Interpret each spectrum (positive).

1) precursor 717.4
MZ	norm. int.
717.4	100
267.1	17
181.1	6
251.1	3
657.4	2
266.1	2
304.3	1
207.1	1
Best ion formula, uncertain: C37H58NaO12+.

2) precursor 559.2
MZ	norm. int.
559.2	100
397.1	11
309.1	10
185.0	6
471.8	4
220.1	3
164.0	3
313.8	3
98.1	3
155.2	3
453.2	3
C26H32NaO12+; most likely C26H32O12 as [M+Na]+. No structure assigned.

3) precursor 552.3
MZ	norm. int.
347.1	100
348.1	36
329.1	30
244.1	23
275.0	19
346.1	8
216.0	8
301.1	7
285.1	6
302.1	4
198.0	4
[M+Na]+ of C29H39NO8; probably COc1cc2c(c(O)c1OCC=C(C)CCC=C(C)CCC=C(C)C)CN(C(CCC(=O)O)C(=O)O)C2=O or a near isomer. Class: Carboxylic acids and derivatives.
Ranked candidates for C29H39NO8 [M+Na]+: COc1cc2c(c(O)c1OCC=C(C)CCC=C(C)CCC=C(C)C)CN(C(CCC(=O)O)C(=O)O)C2=O, p=20% | none of these, p=80%

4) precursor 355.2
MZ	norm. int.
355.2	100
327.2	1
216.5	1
Best ion formula, uncertain: C20H28NaO4+. A better scan would help confirm this.

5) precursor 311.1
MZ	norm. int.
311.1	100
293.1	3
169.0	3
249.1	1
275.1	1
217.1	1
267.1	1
C14H24NaO6+; most likely C14H24O6 as [M+Na]+. No structure assigned.

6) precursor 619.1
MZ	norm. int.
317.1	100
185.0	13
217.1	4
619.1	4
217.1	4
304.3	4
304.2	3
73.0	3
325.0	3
Main product ions: 317.1 C11H18NaO9+, 185.0 C6H10NaO5+. [M+Na]+ of C26H28O16; a weak lead is Quercetin 3-sambubioside, O=c1c(OC2OC(CO)C(O)C(O)C2OC2OCC(O)C(O)C2O)c(-c2ccc(O)c(O)c2)oc2cc(O)cc(O)c12 or something close to it. Class: Flavonoids.
Ranked candidates for C26H28O16 [M+Na]+: Quercetin 3-sambubioside, O=c1c(OC2OC(CO)C(O)C(O)C2OC2OCC(O)C(O)C2O)c(-c2ccc(O)c(O)c2)oc2cc(O)cc(O)c12, p=29% | Quercetin-3-O-vicianoside, O=c1c(OC2OC(COC3OCC(O)C(O)C3O)C(O)C(O)C2O)c(-c2ccc(O)c(O)c2)oc2cc(O)cc(O)c12, p=5% | none of these, p=66%

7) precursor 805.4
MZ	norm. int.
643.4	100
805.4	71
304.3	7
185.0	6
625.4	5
C41H66NaO14+; most likely C41H66O14 as [M+Na]+. No structure assigned. Class: Prenol lipids.
Ranked candidates for C41H66O14 [M+Na]+: Ilekudinoside C, CC1CCC2(C(=O)OC3OC(CO)C(O)C(O)C3O)CCC3(C)C(=CCC4C5(C)CC(O)C(OC6OCC(O)C(O)C6O)C(C)(CO)C5CCC43C)C2C1C, p=21% | CC1C(O)CC2(C(=O)OC3OC(CO)C(O)C(O)C3O)CCC3(C)C(=CCC4C5(C)CCC(OC6OCC(O)C(O)C6O)C(C)(C)C5CCC43C)C2C1(C)O, p=7% | Ilekudinoside D, CC1CCC2(C(=O)OC3OC(CO)C(O)C(O)C3O)CCC3(C)C(=CCC4C5(C)CCC(OC6OCC(O)C(O)C6O)C(C)(CO)C5CCC43C)C2C1(C)O, p=6% | none of these, p=66%
